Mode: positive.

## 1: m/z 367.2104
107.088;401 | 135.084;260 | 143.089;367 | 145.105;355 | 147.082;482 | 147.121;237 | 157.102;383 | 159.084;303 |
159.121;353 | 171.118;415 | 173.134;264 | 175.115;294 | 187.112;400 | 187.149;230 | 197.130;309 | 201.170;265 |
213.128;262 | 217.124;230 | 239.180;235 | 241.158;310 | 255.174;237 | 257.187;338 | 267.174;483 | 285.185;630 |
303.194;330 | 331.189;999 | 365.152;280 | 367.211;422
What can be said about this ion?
Precursor loses C6H12O6 to 187.149. Main product ions: 285.185 C19H25O2+, 147.082 C10H11O+. Ion C20H31O6+, likely [M+H]+ of C20H30O6; structure open. Retention 3.7 min.

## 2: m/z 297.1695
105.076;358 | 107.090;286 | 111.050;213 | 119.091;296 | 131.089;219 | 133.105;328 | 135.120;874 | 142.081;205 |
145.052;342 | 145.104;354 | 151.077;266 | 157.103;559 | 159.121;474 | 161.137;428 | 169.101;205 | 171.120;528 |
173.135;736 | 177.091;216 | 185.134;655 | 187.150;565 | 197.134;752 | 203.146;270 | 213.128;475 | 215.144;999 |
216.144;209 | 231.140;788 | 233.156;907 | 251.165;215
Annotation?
Precursor loses CH2O2 to 251.165, CH2O2 + H2O to 233.156. Ion formula C16H25O5+; adduct and structure open. A better scan would help confirm this. Retention 3.7 min.

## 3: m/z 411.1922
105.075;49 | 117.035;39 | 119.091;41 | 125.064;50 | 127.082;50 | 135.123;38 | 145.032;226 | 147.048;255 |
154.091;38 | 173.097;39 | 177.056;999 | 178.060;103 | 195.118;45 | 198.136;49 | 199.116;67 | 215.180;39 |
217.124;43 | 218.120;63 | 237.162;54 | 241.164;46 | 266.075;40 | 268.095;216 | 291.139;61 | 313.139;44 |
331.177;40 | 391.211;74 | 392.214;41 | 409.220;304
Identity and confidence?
Ion formula probably C23H27N2O5+. A better scan would help confirm this. Retention 3.8 min.

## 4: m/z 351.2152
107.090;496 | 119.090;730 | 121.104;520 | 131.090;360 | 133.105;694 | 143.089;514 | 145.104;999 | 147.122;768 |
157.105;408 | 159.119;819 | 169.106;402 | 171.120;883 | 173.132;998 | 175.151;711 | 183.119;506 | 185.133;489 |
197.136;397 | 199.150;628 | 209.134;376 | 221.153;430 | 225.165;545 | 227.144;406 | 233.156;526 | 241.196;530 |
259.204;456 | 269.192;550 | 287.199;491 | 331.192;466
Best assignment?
Ion formula C20H31O5+; adduct and structure open. A better scan would help confirm this. Retention 3.8 min.

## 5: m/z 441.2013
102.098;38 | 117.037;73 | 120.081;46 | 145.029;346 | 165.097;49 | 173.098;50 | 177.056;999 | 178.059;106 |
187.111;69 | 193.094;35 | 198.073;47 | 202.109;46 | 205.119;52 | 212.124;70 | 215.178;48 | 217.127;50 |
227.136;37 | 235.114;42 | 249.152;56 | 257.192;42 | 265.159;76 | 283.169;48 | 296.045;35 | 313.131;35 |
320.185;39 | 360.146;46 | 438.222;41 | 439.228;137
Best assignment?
Main product ions: 265.159 C19H21O+, 177.056 C10H9O3+, 145.029 C9H5O2+. Likely Diferuloyl putrescine, COc1cc(C=CC(=O)NCCCCNC(=O)C=Cc2ccc(O)c(OC)c2)ccc1O (C24H28N2O6, [M+H]+). Retention 3.8 min.
Possible structures for C24H28N2O6 [M+H]+ (probability): Diferuloyl putrescine, COc1cc(C=CC(=O)NCCCCNC(=O)C=Cc2ccc(O)c(OC)c2)ccc1O (0.75) | none of these (0.25)

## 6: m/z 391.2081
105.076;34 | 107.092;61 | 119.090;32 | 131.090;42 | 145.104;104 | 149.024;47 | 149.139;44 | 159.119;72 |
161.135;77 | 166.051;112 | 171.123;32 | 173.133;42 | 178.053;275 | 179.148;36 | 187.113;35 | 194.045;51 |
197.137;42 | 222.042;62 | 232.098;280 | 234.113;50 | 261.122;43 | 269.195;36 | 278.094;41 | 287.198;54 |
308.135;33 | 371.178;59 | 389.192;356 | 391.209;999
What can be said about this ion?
Ion formula probably C20H32NaO6+. A better scan would help confirm this. Retention 3.9 min.

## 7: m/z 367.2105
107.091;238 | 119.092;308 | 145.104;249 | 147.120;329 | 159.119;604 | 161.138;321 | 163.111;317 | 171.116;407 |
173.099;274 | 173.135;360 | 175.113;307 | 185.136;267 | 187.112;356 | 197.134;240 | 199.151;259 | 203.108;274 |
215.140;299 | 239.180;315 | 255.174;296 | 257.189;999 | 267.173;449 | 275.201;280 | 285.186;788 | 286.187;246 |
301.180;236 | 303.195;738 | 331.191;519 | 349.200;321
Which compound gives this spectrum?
Precursor loses 2 H2O to 331.191, CH2O2 + H2O to 303.195. Ion formula C20H31O6+; adduct and structure open. A better scan would help confirm this. Retention 3.9 min.

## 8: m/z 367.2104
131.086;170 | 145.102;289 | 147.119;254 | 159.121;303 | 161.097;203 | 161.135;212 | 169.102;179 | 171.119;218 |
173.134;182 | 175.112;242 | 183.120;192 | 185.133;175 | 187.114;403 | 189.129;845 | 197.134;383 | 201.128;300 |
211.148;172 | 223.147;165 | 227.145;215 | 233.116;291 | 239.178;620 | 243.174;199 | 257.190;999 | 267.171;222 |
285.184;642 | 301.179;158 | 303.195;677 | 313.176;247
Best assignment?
Ion formula C20H31O6+; adduct and structure open. A better scan would help confirm this. Retention 3.9 min.

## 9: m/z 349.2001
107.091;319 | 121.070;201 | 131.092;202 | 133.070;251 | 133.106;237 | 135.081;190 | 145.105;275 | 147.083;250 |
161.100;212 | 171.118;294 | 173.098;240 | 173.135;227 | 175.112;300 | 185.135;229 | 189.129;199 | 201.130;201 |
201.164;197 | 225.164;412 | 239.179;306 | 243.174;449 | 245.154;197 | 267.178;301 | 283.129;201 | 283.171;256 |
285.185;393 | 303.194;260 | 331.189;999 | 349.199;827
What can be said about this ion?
Precursor loses CH2O2 + H2O to 285.185. Low-mass fragments fit 171.118 C13H15+. No confident formula. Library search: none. Retention 3.9 min.

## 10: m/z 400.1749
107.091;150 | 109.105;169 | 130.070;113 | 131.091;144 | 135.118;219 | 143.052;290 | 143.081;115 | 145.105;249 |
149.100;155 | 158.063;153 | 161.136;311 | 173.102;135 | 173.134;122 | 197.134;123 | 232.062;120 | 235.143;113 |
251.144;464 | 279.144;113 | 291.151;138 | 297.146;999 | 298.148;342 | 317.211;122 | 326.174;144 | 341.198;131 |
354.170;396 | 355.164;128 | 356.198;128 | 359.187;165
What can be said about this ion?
Precursor loses CH2O2 to 354.170. Ion formula C22H26NO6+; adduct and structure open. A better scan would help confirm this. Some main peaks are unassigned, so the spectrum may be mixed. Retention 3.9 min.

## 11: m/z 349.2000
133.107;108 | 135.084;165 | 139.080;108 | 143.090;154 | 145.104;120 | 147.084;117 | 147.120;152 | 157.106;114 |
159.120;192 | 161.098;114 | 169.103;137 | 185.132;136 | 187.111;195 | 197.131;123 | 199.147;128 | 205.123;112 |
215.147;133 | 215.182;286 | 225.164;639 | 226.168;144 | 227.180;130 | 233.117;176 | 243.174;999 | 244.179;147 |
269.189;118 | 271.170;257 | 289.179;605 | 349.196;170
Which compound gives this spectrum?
Ion formula probably C20H29O5+. A better scan would help confirm this. Retention 3.9 min.

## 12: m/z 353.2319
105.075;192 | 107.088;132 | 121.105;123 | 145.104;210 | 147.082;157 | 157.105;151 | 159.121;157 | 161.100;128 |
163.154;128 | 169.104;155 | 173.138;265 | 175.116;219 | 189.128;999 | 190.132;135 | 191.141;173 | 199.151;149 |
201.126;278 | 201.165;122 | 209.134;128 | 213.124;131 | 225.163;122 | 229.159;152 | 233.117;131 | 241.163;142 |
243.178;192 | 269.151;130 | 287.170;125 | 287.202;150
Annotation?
Peaks explained: 287.202 C19H27O2+, 201.165 C15H21+, 189.128 C13H17O+, 147.082 C10H11O+. Ion C20H33O5+, likely [M+H]+ of C20H32O5; structure open. Some main peaks are unassigned, so the spectrum may be mixed. Retention 4.0 min.

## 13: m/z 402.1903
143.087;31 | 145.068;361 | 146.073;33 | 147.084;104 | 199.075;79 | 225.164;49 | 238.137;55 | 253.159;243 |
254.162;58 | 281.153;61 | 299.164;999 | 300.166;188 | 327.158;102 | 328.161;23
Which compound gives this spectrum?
Ion formula probably C22H28NO6+. A better scan would help confirm this. Retention 4.1 min.

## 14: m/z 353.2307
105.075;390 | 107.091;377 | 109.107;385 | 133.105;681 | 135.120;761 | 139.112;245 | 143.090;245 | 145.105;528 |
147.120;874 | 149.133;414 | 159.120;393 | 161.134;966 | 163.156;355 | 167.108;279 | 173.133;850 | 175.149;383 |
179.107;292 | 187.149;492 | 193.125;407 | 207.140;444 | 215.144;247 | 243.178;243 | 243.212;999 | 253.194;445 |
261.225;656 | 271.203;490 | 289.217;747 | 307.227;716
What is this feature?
Precursor loses CH2O2 to 307.227, CH2O2 + H2O to 289.217. Ion formula C20H33O5+; adduct and structure open. A better scan would help confirm this. Retention 4.2 min.

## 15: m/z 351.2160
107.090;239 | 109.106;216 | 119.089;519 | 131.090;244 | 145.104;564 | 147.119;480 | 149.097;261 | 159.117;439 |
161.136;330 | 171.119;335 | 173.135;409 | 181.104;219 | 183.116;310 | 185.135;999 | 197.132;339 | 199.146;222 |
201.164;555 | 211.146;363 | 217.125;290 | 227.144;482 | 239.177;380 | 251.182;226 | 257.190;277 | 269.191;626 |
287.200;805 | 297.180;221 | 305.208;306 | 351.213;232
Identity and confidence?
Ion formula C20H31O5+; adduct and structure open. A better scan would help confirm this. Retention 4.2 min.

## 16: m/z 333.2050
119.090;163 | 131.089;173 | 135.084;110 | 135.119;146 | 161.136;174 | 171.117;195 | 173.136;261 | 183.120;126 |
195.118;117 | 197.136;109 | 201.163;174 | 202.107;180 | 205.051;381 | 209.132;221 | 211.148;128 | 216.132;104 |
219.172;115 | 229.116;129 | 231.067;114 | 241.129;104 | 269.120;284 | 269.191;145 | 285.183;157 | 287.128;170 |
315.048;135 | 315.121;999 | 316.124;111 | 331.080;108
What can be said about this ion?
Precursor loses CH2O2 + H2O to 269.191. Fragments: 269.191 C19H25O+, 205.051 C11H9O4+, 171.117 C13H15+. Ion C20H29O4+, likely [M+H]+ of C20H28O4; structure open. Some main peaks are unassigned, so the spectrum may be mixed. Retention 4.2 min.

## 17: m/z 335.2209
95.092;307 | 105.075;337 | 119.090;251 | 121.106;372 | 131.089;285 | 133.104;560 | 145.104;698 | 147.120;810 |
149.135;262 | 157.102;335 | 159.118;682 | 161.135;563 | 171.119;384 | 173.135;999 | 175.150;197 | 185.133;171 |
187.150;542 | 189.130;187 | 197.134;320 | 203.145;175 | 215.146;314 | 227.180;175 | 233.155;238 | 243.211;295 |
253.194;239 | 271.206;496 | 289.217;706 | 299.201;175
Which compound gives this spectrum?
Precursor loses 2 H2O to 299.201, CH2O2 to 289.217, CH2O2 + H2O to 271.206. Ion formula C20H31O4+; adduct and structure open. A better scan would help confirm this. Some main peaks are unassigned, so the spectrum may be mixed. Retention 4.3 min.

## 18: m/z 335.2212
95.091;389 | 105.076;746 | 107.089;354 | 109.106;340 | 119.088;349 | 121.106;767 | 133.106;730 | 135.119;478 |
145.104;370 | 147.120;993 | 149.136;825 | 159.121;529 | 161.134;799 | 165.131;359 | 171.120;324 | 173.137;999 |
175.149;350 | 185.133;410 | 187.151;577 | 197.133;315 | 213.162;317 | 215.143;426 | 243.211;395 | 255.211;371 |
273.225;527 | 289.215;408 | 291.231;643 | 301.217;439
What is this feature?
Ion formula C20H31O4+; adduct and structure open. A better scan would help confirm this. Some main peaks are unassigned, so the spectrum may be mixed. Retention 4.3 min.

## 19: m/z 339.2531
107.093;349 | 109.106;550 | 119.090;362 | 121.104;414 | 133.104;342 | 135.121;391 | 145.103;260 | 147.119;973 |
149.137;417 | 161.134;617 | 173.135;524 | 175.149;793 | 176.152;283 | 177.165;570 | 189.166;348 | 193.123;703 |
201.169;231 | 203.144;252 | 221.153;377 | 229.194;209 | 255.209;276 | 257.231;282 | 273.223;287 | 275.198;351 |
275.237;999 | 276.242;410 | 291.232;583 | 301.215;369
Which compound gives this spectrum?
Ion formula C20H35O4+; adduct and structure open. Another ion of the same compound would help confirm this. Retention 4.4 min.

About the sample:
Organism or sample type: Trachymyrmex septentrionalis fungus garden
Mass spectrometer: maXis
Sample: treatment: untreated (dry); material: fungus garden; time: day 2; extract: dichloromethane:methanol 2:1
Study: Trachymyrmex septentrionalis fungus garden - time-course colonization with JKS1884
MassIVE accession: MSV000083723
